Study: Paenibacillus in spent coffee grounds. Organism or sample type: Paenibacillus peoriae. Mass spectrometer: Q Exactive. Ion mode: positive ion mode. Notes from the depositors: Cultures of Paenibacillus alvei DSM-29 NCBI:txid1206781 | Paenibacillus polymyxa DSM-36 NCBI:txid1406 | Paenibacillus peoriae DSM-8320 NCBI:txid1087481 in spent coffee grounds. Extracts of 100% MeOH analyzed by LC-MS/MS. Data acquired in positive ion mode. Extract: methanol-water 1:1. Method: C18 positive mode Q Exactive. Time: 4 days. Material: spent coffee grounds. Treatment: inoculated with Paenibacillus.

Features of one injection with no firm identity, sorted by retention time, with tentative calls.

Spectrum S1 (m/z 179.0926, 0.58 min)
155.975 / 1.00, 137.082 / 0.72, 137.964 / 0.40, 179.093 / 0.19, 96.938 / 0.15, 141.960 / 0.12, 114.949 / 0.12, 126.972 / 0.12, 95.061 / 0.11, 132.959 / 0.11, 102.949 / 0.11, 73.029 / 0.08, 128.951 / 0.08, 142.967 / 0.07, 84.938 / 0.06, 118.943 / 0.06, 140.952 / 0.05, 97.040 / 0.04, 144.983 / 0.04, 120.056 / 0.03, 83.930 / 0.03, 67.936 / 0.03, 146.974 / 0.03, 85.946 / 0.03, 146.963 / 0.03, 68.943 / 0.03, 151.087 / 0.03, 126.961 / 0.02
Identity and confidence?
Reads as inorganic or metal-containing ion.

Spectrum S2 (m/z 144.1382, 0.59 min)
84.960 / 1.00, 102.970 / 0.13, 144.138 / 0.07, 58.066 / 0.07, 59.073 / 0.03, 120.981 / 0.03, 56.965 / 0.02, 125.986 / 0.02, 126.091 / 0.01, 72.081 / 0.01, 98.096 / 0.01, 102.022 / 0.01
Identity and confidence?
Composition C8H18NO+; not identified further. A better scan would help confirm this. Much of the strong signal is not assigned to this ion.

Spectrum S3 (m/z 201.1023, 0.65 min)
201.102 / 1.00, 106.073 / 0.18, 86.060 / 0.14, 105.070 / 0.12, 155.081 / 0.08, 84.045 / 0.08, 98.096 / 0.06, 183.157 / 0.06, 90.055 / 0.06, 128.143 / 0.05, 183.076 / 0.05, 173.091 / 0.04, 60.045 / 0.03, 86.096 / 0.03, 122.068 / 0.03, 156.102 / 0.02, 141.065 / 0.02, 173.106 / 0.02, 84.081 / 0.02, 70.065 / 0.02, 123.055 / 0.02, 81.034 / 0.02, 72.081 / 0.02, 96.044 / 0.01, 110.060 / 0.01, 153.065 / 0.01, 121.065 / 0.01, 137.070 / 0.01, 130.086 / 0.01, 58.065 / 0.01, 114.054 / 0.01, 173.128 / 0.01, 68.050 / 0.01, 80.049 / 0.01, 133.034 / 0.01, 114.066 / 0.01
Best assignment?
Mass differences fit CO to 173.106, C6H6 to 123.055. By mass alone: 121.065 C8H9O+, 105.070 C8H9+, 96.044 C5H6NO+, 81.034 C5H5O+, 80.049 C5H6N+, 68.050 C4H6N+.

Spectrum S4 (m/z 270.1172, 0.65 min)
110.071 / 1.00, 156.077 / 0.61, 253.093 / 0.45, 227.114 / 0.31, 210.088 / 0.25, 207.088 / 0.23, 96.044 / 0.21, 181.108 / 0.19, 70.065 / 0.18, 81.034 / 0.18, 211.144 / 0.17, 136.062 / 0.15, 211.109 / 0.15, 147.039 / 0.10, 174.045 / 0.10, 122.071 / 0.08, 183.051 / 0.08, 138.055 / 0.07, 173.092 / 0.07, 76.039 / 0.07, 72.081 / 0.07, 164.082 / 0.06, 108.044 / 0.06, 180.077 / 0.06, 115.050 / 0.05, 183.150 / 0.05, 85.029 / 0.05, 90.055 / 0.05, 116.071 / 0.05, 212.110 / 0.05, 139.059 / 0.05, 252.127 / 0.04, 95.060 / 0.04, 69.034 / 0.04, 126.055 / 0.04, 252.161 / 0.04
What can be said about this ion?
By mass alone: 173.092 C7H13N2O3+, 156.077 C6H10N3O2+, 138.055 C7H8NO2+, 115.050 C4H7N2O2+, 110.071 C5H8N3+, 108.044 C6H6NO+, 96.044 C5H6NO+, 81.034 C5H5O+, 76.039 C2H6NO2+, 72.081 C4H10N+, 70.065 C4H8N+. Possible markers: 110.071 (histidine immonium), 70.065 (proline immonium).

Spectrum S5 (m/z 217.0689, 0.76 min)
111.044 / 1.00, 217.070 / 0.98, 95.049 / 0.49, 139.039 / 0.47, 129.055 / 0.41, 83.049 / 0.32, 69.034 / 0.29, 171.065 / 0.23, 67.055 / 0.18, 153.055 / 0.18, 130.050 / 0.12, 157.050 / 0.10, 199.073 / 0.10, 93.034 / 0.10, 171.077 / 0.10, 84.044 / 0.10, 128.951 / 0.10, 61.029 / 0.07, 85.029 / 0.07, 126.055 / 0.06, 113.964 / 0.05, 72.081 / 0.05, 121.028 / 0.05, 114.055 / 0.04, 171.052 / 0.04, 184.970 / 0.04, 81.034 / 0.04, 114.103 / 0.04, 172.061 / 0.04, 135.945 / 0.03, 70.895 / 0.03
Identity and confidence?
By mass alone: 157.050 C7H9O4+, 153.055 C8H9O3+, 139.039 C7H7O3+, 129.055 C6H9O3+, 126.055 C6H8NO2+, 111.044 C6H7O2+, 95.049 C6H7O+, 93.034 C6H5O+, 84.044 C4H6NO+, 83.049 C5H7O+, 67.055 C5H7+, 61.029 C2H5O2+.

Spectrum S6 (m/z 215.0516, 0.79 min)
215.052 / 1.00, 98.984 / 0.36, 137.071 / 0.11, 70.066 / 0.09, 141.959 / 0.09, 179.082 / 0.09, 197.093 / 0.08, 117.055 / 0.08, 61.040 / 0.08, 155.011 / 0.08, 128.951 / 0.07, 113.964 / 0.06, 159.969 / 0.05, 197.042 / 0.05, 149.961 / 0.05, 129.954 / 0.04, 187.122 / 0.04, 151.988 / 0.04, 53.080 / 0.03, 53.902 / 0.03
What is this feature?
Mass differences fit H2O to 197.042. By mass alone: 117.055 C5H9O3+.

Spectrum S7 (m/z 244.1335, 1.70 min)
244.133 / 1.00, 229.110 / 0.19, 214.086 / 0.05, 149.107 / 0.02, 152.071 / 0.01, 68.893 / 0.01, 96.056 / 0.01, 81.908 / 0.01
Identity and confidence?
Likely formula C15H17NO2 ([M+H]+, ion C15H18NO2+).
Peak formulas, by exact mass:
- 152.071 = C8H10NO2+ (loss of C7H8)
- 214.086 = C13H12NO2+ (loss of C2H6)
- 229.110 = C14H15NO2+•
- 244.133 = C15H18NO2+ precursor

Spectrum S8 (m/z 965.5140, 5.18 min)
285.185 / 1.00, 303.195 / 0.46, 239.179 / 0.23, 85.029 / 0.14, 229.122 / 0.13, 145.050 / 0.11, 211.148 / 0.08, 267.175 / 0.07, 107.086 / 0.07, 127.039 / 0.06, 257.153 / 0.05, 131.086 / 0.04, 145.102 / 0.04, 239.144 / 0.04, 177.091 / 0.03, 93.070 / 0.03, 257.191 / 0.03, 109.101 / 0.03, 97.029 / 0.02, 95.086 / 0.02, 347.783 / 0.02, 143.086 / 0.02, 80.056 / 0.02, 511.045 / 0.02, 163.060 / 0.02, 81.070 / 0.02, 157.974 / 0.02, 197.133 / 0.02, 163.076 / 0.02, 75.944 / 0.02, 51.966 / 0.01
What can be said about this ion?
By mass alone: 145.050 C6H9O4+, 127.039 C6H7O3+, 107.086 C8H11+, 85.029 C4H5O2+.
